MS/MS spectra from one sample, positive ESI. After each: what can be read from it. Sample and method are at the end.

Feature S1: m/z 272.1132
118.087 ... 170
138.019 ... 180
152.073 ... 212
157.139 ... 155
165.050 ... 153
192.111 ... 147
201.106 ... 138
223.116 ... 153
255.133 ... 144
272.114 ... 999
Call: Best ion formula, uncertain: C10H19NNaO6+. Another ion of the same compound would help confirm this. Eluted at 1.6 min.

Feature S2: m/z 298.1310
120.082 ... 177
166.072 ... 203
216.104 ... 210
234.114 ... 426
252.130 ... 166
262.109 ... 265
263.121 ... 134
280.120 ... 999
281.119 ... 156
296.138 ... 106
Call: Best ion formula, uncertain: C14H20NO6+. Estimated probability 0.58. Eluted at 1.6 min.
Assigned peaks: m/z 280.120 C14H18NO5+ loss of H2O; m/z 262.109 C14H16NO4+ loss of 2 H2O; m/z 234.114 C13H16NO3+ loss of CH2O2 + H2O; m/z 216.104 C13H14NO2+ loss of CH6O4; m/z 166.072 C5H12NO5+; m/z 120.082 C8H10N+

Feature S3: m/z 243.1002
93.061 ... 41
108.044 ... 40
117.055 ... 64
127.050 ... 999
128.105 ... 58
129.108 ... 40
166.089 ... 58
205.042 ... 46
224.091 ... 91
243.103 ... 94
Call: C10H15N2O5+; most likely C10H14N2O5 as [M+H]+. No structure assigned. A better scan would help confirm this. Estimated probability 0.83. Eluted at 1.6 min.
Chance of each structure for C10H14N2O5 [M+H]+: 0.27 Thymidine, Cc1cn(C2CC(O)C(CO)O2)c(=O)[nH]c1=O; 0.03 Cc1cn(C2OCC(O)C2CO)c(=O)nc1O; 0.70 none of these
Assigned peaks: m/z 127.050 C5H7N2O2+; m/z 117.055 C5H9O3+; m/z 108.044 C6H6NO+

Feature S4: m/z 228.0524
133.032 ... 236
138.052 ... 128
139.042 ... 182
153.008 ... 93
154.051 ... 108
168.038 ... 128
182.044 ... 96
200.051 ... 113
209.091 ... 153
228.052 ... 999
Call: Best ion formula, uncertain: C9H10NO6+. A better scan would help confirm this. Eluted at 1.6 min.

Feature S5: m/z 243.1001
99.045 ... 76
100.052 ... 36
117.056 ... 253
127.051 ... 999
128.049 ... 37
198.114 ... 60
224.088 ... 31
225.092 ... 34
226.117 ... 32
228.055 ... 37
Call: [M+H]+ of C10H14N2O5, probably Thymidine, Cc1cn(C2CC(O)C(CO)O2)c(=O)[nH]c1=O. Likely class: Pyrimidine nucleosides. Estimated probability 0.81. Eluted at 1.6 min.
Chance of each structure for C10H14N2O5 [M+H]+: 0.81 Thymidine, Cc1cn(C2CC(O)C(CO)O2)c(=O)[nH]c1=O; 0.04 CC=C1C(=O)NC(=O)N1C1CC(O)C(CO)O1; 0.15 none of these
Assigned peaks: m/z 127.051 C5H7N2O2+ (*n1cc(C)c(=O)[nH]c1=O); m/z 117.056 C5H9O3+ (*C1CC(O)C(CO)O1); m/z 99.045 C5H7O2+

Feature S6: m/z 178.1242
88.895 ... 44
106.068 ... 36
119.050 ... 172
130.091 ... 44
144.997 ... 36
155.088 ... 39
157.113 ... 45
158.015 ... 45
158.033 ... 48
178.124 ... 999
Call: The ion is C11H16NO+. A better scan would help confirm this. Eluted at 1.6 min.

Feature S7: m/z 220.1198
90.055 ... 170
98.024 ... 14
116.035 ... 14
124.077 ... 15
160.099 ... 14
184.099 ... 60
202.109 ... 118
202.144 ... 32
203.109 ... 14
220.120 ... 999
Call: [M+H]+ of C9H17NO5, probably pantothenic acid, CC(C)(CO)C(O)C(=O)NCCC(=O)O. Likely class: Organooxygen compounds. Estimated probability 0.89. Eluted at 1.6 min.
Chance of each structure for C9H17NO5 [M+H]+: 0.89 pantothenic acid, CC(C)(CO)C(O)C(=O)NCCC(=O)O; 0.11 none of these
Assigned peaks: m/z 220.120 precursor; m/z 202.109 C9H16NO4+ loss of H2O; m/z 124.077 C7H10NO+ loss of C2H8O4; m/z 116.035 C4H6NO3+ (*C(=O)NCCC(=O)O); m/z 98.024 C4H4NO2+; m/z 90.055 C3H8NO2+

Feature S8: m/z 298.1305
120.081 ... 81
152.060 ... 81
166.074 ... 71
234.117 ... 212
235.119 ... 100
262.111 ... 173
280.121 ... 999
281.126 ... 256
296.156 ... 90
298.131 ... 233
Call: C14H20NO6+; most likely C14H19NO6 as [M+H]+. No structure assigned. A better scan would help confirm this. Estimated probability 0.78. Eluted at 1.6 min.
Chance of each structure for C14H19NO6 [M+H]+: 0.14 O=C(O)C(Cc1ccccc1)NCC(=O)C(O)C(O)CO; 0.86 none of these
Assigned peaks: m/z 298.131 precursor; m/z 280.121 C14H18NO5+ loss of H2O; m/z 120.081 C8H10N+

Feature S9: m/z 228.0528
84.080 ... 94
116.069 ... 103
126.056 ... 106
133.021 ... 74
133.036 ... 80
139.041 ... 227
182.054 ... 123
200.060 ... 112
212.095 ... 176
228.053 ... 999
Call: The ion is C9H10NO6+. A better scan would help confirm this. Eluted at 1.6 min.

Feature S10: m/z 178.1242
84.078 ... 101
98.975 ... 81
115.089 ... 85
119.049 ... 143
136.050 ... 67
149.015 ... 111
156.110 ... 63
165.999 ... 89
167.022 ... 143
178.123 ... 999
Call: The ion is C11H16NO+. A better scan would help confirm this. Eluted at 1.6 min.

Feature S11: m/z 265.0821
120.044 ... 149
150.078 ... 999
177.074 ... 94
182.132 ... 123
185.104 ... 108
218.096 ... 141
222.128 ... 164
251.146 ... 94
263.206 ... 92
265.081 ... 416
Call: Best ion formula, uncertain: C10H14N2NaO5+. Another ion of the same compound would help confirm this. Estimated probability 0.60. Eluted at 1.6 min.

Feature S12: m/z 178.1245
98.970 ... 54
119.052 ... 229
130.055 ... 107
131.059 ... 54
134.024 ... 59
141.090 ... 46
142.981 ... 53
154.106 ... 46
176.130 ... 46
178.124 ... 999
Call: The ion is C11H16NO+. A better scan would help confirm this. Eluted at 1.7 min.

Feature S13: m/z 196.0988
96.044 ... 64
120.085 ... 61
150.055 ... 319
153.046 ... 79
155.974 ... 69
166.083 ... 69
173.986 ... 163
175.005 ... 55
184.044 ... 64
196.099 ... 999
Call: The ion is C10H14NO3+. A better scan would help confirm this. Eluted at 1.7 min.

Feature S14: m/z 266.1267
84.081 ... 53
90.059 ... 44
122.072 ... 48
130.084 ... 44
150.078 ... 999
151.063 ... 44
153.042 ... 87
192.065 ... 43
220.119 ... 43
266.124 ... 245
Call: Best ion formula, uncertain: C11H16N5O3+. A better scan would help confirm this. Estimated probability 0.79. Eluted at 1.7 min.
Assigned peaks: m/z 266.124 precursor; m/z 220.119 C10H14N5O+ loss of CH2O2; m/z 153.042 C5H5N4O2+; m/z 151.063 C6H7N4O+; m/z 150.078 C6H8N5+; m/z 122.072 C6H8N3+; m/z 84.081 C5H10N+

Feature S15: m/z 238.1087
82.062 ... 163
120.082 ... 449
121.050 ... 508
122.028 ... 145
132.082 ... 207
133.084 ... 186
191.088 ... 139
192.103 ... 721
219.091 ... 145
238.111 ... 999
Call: Precursor loses CH2O2 to 192.103. Formula candidates: C12H16NO4+, score 0.80. The first would be C12H15NO4 as [M+H]+. Under C12H16NO4+: fragment formulas: 192.103 C11H14NO2+, 132.082 C9H10N+, 121.050 C4H9O4+, 120.082 C8H10N+. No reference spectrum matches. Eluted at 1.7 min.

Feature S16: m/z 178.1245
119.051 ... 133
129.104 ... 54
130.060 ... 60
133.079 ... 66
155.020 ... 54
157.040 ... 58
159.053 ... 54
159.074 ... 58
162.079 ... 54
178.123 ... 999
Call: Best ion formula, uncertain: C11H16NO+. A better scan would help confirm this. Eluted at 1.7 min.

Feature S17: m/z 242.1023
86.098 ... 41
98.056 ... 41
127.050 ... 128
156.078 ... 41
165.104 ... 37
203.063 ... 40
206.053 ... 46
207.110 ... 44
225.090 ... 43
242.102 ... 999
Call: Best ion formula, uncertain: C11H16NO5+. A better scan would help confirm this. Eluted at 1.7 min.

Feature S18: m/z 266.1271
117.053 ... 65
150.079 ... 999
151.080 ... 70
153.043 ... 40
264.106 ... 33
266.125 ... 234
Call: Best ion formula, uncertain: C11H16N5O3+. A better scan would help confirm this. Estimated probability 0.79. Eluted at 1.7 min.

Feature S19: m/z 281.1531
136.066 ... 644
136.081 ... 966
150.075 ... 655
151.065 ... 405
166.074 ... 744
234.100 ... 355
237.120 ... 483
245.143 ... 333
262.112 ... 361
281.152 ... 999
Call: The ion is C14H21N2O4+. A better scan would help confirm this. Eluted at 1.7 min.

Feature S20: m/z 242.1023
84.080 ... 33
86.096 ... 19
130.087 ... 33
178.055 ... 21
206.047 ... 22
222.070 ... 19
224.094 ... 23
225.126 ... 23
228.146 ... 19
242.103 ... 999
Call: Best ion formula, uncertain: C11H16NO5+. A better scan would help confirm this. Eluted at 1.7 min.

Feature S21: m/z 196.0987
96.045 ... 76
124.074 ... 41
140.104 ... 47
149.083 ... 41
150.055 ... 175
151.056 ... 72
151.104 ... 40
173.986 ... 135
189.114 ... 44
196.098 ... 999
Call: The ion is C10H14NO3+. A better scan would help confirm this. Eluted at 1.7 min.

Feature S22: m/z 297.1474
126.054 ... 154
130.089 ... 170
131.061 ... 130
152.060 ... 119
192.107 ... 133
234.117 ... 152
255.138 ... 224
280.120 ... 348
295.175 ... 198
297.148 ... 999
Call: Best ion formula, uncertain: C14H21N2O5+. A better scan would help confirm this. Eluted at 1.7 min.

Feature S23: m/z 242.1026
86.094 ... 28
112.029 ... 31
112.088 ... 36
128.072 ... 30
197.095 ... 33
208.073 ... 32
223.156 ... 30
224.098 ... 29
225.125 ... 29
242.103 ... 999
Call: Best ion formula, uncertain: C11H16NO5+. A better scan would help confirm this. Eluted at 1.7 min.

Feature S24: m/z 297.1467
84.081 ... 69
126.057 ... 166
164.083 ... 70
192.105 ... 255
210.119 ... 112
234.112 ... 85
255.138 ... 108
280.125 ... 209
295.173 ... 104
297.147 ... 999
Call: Best ion formula, uncertain: C14H21N2O5+. A better scan would help confirm this. Eluted at 1.7 min.

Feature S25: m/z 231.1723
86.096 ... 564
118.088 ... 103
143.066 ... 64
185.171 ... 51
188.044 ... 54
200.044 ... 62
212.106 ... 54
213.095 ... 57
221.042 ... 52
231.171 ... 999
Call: C11H23N2O3+; most likely C11H22N2O3 as [M+H]+. No structure assigned. Estimated probability 0.84. Eluted at 1.7 min.
Assigned peaks: m/z 231.171 precursor; m/z 118.088 C5H12NO2+; m/z 86.096 C5H12N+

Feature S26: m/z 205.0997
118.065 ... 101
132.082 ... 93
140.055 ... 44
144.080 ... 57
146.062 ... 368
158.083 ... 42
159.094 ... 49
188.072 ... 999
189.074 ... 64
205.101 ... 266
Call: [M+H]+ of C11H12N2O2, probably Tryptophan, NC(Cc1c[nH]c2ccccc12)C(=O)O. Likely class: Indoles and derivatives. Estimated probability 0.81. Eluted at 1.7 min.
Chance of each structure for C11H12N2O2 [M+H]+: 0.81 Tryptophan, NC(Cc1c[nH]c2ccccc12)C(=O)O; 0.19 none of these
Assigned peaks: m/z 188.072 C11H10NO2+ loss of NH3; m/z 159.094 C10H11N2+ tryptophan immonium; m/z 146.062 C9H8NO+ loss of C2H5NO; m/z 144.080 C10H10N+ loss of CH3NO2; m/z 132.082 C9H10N+ (*Cc1c[nH]c2ccccc12); m/z 118.065 C8H8N+ (*c1c[nH]c2ccccc12)

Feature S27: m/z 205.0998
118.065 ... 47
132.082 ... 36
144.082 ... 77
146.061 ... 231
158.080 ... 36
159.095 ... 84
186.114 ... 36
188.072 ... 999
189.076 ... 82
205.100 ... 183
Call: [M+H]+ of C11H12N2O2, probably Tryptophan, NC(Cc1c[nH]c2ccccc12)C(=O)O. Estimated probability 0.83. Eluted at 1.7 min.
Chance of each structure for C11H12N2O2 [M+H]+: 0.83 Tryptophan, NC(Cc1c[nH]c2ccccc12)C(=O)O; 0.17 none of these
Assigned peaks: m/z 205.100 precursor; m/z 188.072 C11H10NO2+ loss of NH3; m/z 146.061 C9H8NO+ loss of C2H5NO; m/z 144.082 C10H10N+ loss of CH3NO2; m/z 118.065 C8H8N+ (*c1c[nH]c2ccccc12)

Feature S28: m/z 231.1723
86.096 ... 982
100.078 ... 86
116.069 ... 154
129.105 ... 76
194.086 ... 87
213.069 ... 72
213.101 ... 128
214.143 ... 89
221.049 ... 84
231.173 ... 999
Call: Best ion formula, uncertain: C11H23N2O3+. Likely class: Carboxylic acids and derivatives. Estimated probability 0.60. Eluted at 1.7 min.
Assigned peaks: m/z 231.173 precursor; m/z 214.143 C11H20NO3+ loss of NH3; m/z 86.096 C5H12N+

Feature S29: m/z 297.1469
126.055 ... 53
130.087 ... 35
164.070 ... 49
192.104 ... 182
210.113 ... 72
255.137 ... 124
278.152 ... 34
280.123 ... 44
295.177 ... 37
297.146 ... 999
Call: C14H21N2O5+; most likely C14H20N2O5 as [M+H]+. No structure assigned. Likely class: Carboxylic acids and derivatives. A better scan would help confirm this. Estimated probability 0.92. Eluted at 1.8 min.
Chance of each structure for C14H20N2O5 [M+H]+: 0.07 CC(=O)NC(CCCCn1cc(O)c(=O)cc1C)C(=O)O (in silico); 0.05 CC(=O)NC(CCCCn1ccc(=O)c(O)c1C)C(=O)O (in silico); 0.04 CC(=O)NC(CCCCNCC(=O)c1ccco1)C(=O)O (in silico); 0.84 none of these
Assigned peaks: m/z 297.146 precursor; m/z 255.137 C12H19N2O4+ loss of C2H2O; m/z 210.113 C11H16NO3+ loss of C3H5NO2; m/z 192.104 C11H14NO2+; m/z 164.070 C9H10NO2+; m/z 130.087 C6H12NO2+; m/z 126.055 C6H8NO2+

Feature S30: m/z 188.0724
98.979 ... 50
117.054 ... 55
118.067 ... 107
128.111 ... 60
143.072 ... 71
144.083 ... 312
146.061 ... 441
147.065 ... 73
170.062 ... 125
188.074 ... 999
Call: Precursor loses H2O to 170.062, C2H2O to 146.061, CO2 to 144.083. Formula candidates: C11H10NO2+, score 0.76. Under C11H10NO2+: fragment formulas: 170.062 C11H8NO+, 146.061 C9H8NO+, 144.083 C10H10N+. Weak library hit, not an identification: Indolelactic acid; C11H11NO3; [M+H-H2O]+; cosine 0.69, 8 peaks. Eluted at 1.8 min.

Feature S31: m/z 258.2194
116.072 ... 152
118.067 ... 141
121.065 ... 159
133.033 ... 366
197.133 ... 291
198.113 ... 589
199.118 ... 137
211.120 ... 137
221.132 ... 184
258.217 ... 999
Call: Small ions: 116.072 C5H10NO2+. No formula scored well. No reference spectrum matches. Eluted at 1.8 min.

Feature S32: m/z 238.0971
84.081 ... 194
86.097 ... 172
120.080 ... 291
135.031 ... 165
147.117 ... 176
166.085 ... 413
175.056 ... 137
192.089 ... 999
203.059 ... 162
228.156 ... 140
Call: Precursor loses H2O + NH3 to 203.059. Small ions: 86.097 C5H12N+, 84.081 C5H10N+. Possible markers: 86.097 (leucine or isoleucine immonium), 84.081 (lysine or pipecolate immonium). No formula scored well. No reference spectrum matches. Eluted at 1.8 min.

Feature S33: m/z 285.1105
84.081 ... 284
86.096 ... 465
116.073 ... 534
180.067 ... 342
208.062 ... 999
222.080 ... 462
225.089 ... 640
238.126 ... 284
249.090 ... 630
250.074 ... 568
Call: The ion is C12H17N2O6+. A better scan would help confirm this. Estimated probability 0.92. Eluted at 1.8 min.
Assigned peaks: m/z 250.074 C12H12NO5+ loss of H2O + NH3; m/z 249.090 C12H13N2O4+ loss of 2 H2O; m/z 225.089 C10H13N2O4+ loss of C2H4O2; m/z 208.062 C10H10NO4+ loss of C2H7NO2; m/z 180.067 C9H10NO3+; m/z 86.096 C5H12N+; m/z 84.081 C5H10N+

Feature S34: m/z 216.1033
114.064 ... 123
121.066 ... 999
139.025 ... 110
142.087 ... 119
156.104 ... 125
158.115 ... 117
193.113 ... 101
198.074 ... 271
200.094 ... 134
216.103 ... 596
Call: The ion is C13H14NO2+. A better scan would help confirm this. Eluted at 1.8 min.

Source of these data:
Species: Mus musculus
Mass spectrometer: maXis
Preparation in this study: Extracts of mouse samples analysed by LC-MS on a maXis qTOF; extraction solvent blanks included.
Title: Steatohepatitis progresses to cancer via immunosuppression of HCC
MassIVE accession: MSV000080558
